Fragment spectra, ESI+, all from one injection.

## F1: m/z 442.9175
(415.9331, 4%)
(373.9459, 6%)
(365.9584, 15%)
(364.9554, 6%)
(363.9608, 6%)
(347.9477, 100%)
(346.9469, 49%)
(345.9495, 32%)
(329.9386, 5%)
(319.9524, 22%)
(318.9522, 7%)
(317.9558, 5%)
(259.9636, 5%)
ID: Likely inorganic or metal-containing ion. Retention 85 s.

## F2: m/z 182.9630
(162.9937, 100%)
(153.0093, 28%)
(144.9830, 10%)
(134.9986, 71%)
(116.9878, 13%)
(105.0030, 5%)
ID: Tentative composition C11ClO+. This ion alone may not settle the call. Much of the strong signal is not assigned to this ion. Retention 86 s.

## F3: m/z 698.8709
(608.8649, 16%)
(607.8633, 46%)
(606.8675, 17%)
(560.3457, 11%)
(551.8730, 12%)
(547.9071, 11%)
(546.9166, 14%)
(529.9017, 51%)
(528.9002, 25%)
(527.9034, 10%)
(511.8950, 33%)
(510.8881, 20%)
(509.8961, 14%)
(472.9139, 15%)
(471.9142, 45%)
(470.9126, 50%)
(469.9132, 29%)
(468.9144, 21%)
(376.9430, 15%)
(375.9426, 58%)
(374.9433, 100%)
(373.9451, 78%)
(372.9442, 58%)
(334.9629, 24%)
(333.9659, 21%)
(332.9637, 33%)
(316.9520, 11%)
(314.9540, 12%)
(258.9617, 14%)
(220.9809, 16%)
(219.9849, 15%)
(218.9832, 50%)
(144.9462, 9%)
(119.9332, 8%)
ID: Likely inorganic or metal-containing ion. Retention 86 s.

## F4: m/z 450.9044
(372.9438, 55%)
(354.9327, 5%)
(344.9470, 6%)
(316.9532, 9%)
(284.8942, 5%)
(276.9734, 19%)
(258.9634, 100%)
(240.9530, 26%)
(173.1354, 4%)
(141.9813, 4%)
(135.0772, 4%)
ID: Likely inorganic or metal-containing ion. Retention 86 s.

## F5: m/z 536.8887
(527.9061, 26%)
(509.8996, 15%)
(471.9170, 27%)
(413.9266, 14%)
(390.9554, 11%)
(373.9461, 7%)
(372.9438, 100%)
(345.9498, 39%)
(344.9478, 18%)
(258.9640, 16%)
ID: Likely inorganic or metal-containing ion. Retention 87 s.

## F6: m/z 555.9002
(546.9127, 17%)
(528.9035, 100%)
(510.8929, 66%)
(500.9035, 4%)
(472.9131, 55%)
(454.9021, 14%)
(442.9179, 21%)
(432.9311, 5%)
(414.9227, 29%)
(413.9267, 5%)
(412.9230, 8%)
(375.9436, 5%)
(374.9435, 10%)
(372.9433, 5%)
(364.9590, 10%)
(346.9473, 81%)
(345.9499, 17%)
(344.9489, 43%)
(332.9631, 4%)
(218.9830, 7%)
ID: Likely inorganic or metal-containing ion. Retention 90 s.

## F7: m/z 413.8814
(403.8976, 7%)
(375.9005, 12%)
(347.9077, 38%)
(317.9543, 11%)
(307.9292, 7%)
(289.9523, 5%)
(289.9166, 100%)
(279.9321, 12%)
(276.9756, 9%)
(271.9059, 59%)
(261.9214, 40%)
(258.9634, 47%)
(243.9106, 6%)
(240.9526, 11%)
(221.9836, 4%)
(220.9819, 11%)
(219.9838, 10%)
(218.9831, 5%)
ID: Likely inorganic or metal-containing ion. Retention 90 s.

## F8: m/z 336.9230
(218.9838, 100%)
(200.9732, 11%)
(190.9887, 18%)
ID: Likely inorganic or metal-containing ion. Retention 91 s.

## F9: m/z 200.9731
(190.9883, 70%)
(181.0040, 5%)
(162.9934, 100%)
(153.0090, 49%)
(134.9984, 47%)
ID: Reads as calcium adduct ion (CaC8H3NO3+). Retention 91 s.

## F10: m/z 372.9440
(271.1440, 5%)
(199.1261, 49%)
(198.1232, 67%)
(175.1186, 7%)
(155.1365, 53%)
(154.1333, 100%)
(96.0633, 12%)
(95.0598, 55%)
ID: Likely inorganic or metal-containing ion. A better scan would help confirm this. Retention 93 s.

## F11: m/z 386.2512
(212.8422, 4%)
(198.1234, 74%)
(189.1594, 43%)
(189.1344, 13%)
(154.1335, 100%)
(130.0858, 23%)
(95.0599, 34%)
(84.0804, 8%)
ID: Low-mass fragments fit 154.1335 C8H16N3+, 130.0858 C6H12NO2+, 95.0599 C5H7N2+, 84.0804 C5H10N+. Ranked ion formulas (unconfirmed): C16H32N7O4+, score 0.11. Retention 94 s.

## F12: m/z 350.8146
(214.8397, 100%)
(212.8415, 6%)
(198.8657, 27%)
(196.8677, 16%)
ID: Likely inorganic or metal-containing ion. Retention 95 s.

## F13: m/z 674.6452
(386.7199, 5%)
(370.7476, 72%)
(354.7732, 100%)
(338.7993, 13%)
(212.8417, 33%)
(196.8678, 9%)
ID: Likely inorganic or metal-containing ion. Retention 95 s.

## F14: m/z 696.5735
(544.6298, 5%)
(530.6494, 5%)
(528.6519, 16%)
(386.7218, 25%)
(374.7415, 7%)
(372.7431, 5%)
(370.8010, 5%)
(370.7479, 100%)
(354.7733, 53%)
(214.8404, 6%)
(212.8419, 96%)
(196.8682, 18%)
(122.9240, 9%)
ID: Likely inorganic or metal-containing ion. Retention 96 s.

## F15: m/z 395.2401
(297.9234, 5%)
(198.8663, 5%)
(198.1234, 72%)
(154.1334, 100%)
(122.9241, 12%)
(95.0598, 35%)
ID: The ion at 198.1234 would be the monomer if this is a proton-bound dimer. Low-mass fragments fit 154.1334 C8H16N3+, 95.0598 C5H7N2+. Ranked ion formulas (unconfirmed): C18H31N6O4+, score 0.24. Retention 97 s.

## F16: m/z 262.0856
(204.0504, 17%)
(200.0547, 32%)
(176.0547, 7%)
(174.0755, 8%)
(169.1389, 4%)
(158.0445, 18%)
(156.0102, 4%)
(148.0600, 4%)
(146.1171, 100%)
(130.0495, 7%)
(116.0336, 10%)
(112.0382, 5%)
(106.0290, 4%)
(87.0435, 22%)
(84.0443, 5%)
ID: Low-mass fragments fit 174.0755 C7H12NO4+, 158.0445 C6H8NO4+, 146.1171 C7H16NO2+, 130.0495 C5H8NO3+, 116.0336 C4H6NO3+, 87.0435 C4H7O2+, 84.0443 C4H6NO+. Retention 105 s.

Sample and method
Source: Sorghum bicolor
MS platform: Orbitrap Fusion
Preparation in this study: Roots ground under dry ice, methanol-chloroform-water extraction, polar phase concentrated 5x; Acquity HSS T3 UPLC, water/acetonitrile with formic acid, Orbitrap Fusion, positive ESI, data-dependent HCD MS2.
Strain: accession PI29
Method: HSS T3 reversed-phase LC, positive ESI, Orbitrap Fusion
Material: root
Dataset: Sorghum Root Metabolomics
